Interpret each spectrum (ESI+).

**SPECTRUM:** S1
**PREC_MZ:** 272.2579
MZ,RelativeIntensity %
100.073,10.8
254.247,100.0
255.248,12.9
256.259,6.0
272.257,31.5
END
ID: Likely formula C16H33NO2 ([M+H]+, ion C16H34NO2+). Confidence 0.81. RT 323 s.
Annotated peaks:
254.247 C16H32NO+ (loss of H2O)
272.257 precursor
Possible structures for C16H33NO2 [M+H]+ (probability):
CCCCCCCCCCCCN1CCOC(O)C1 (in silico) 11%
none of these 89%

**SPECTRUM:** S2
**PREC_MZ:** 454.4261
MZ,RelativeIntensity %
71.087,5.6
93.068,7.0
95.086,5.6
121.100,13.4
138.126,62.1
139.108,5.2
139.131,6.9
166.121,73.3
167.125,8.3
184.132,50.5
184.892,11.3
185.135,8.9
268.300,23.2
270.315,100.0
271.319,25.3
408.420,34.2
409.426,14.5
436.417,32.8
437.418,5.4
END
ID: Tentatively 10-(octadecylamino)-10-oxodecanoic acid, CCCCCCCCCCCCCCCCCCNC(=O)CCCCCCCCC(=O)O or a related isomer (C28H55NO3, [M+H]+). Likely class: Fatty Acyls. Confidence 0.69. RT 552 s.
Annotated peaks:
71.087 C5H11+
93.068 C7H9+
95.086 C7H11+
121.100 C9H13+
138.126 C9H16N+
166.121 C10H16NO+
184.132 C10H18NO2+
268.300 C18H38N+
270.315 C18H40N+
408.420 C27H54NO+ (loss of CH2O2)
436.417 C28H54NO2+ (loss of H2O)
Possible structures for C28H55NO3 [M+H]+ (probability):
10-(octadecylamino)-10-oxodecanoic acid, CCCCCCCCCCCCCCCCCCNC(=O)CCCCCCCCC(=O)O 69%
none of these 31%

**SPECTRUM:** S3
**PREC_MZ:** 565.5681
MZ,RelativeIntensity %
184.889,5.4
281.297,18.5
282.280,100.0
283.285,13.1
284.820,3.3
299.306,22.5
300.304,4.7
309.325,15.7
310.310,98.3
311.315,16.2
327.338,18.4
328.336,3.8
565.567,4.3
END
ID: Likely N-[2-(hexadecanoylamino)ethyl]octadecanamide, CCCCCCCCCCCCCCCCCC(=O)NCCNC(=O)CCCCCCCCCCCCCCC or a close isomer (C36H72N2O2, [M+H]+). Likely class: Fatty Acyls. Confidence 0.73. RT 561 s.
Annotated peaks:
281.297 C18H37N2+
282.280 C18H36NO+
299.306 C18H39N2O+
309.325 C20H41N2+
310.310 C20H40NO+
327.338 C20H43N2O+
565.567 precursor
Possible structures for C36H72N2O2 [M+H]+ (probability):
N-[2-(hexadecanoylamino)ethyl]octadecanamide, CCCCCCCCCCCCCCCCCC(=O)NCCNC(=O)CCCCCCCCCCCCCCC 73%
none of these 27%

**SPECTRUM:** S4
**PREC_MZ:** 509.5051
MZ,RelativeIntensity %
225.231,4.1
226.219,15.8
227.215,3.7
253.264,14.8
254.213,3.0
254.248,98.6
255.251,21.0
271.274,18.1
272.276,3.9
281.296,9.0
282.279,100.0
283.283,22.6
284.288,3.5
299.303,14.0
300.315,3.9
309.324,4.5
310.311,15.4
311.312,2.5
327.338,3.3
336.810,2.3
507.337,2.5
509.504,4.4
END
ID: Tentatively N-[2-(tetradecanoylamino)ethyl]hexadecanamide, CCCCCCCCCCCCCCCC(=O)NCCNC(=O)CCCCCCCCCCCCC or a related isomer (C32H64N2O2, [M+H]+). Likely class: Fatty Acyls. Confidence 0.50. RT 637 s.
Annotated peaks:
225.231 C14H29N2+
253.264 C16H33N2+
254.248 C16H32NO+
271.274 C16H35N2O+
281.296 C18H37N2+
282.279 C18H36NO+
299.303 C18H39N2O+
309.324 C20H41N2+
310.311 C20H40NO+
509.504 precursor
Possible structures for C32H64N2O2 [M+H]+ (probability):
N-[2-(tetradecanoylamino)ethyl]hexadecanamide, CCCCCCCCCCCCCCCC(=O)NCCNC(=O)CCCCCCCCCCCCC 50%
none of these 50%

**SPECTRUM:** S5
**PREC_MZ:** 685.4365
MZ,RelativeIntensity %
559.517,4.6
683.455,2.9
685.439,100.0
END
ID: Composition C42H63NaO4P+; not identified further. Another ion of the same compound would help confirm this. RT 682 s.

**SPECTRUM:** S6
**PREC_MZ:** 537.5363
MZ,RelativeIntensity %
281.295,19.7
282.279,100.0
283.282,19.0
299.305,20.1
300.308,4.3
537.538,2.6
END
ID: Tentatively N-[2-(hexadecanoylamino)ethyl]hexadecanamide, CCCCCCCCCCCCCCCC(=O)NCCNC(=O)CCCCCCCCCCCCCCC or a related isomer (C34H68N2O2, [M+H]+). Likely class: Fatty Acyls. Confidence 0.68. RT 685 s.
Annotated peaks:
281.295 C18H37N2+
282.279 C18H36NO+
299.305 C18H39N2O+
537.538 precursor
Possible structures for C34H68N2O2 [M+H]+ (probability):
N-[2-(hexadecanoylamino)ethyl]hexadecanamide, CCCCCCCCCCCCCCCC(=O)NCCNC(=O)CCCCCCCCCCCCCCC 68%
none of these 32%

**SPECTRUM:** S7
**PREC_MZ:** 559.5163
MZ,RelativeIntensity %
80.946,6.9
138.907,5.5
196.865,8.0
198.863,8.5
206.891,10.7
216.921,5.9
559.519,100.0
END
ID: Reads as inorganic or metal-containing ion. Confidence 0.80. RT 715 s.

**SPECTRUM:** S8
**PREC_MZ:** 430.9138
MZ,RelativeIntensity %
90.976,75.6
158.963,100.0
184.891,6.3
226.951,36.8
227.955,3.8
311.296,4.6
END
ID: Reads as inorganic or metal-containing ion. Confidence 0.80. RT 727 s.

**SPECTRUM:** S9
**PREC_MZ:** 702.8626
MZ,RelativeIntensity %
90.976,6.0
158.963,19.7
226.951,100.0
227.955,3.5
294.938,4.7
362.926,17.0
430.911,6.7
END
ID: Reads as salt cluster ion (C7H14O21P2Na9+). Confidence 0.82. RT 727 s.

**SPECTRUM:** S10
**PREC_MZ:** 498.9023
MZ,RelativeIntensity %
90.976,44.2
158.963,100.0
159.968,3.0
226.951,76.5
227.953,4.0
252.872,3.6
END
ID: Reads as salt cluster ion (C7H3O10F6Na6+). Confidence 0.96. RT 728 s.

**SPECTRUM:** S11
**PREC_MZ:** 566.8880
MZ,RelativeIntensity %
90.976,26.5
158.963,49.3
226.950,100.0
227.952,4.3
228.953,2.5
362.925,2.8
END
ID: Reads as inorganic or metal-containing ion. Confidence 0.80. RT 728 s.

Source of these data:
Instrument: Q Exactive
Study design: Example urine metabolomics data from children, used for a qiime2 workshop.
Sample: method: Q Exactive, LC-MS/MS; run type: blank
Data set: Qiime2 Metabolomics Workshop Lab
Tags: qiime2, example data
Repository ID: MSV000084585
